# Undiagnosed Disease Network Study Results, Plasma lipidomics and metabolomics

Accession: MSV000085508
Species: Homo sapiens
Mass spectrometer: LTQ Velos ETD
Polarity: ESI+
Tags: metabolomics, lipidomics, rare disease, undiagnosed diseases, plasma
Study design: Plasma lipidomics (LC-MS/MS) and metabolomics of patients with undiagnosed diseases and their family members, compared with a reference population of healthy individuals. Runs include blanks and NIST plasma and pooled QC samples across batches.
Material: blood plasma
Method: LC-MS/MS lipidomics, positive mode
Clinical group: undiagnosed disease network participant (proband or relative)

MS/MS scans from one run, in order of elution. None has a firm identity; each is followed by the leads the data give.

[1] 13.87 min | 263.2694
abundant: [132.138 [C7H18NO+]]
less abundant: [104.992]
low abundance: [95.086,109.101,123.080,123.117,137.096,146.154,203.107,203.144,217.122,217.158,221.117,227.143,245.116,245.153,245.190,245.227]
Interpretation: Tentative composition C14H35N2O2+.

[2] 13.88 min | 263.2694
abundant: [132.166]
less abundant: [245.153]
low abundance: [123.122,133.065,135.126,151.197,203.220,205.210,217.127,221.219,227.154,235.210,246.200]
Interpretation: Tentative composition C14H35N2O2+. A better scan would help confirm this. Much of the strong signal is not assigned to this ion.

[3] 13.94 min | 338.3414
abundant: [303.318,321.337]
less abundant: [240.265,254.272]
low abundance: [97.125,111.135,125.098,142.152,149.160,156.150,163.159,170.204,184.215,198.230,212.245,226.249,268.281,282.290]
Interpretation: Tentative composition C22H44NO+. A better scan would help confirm this.
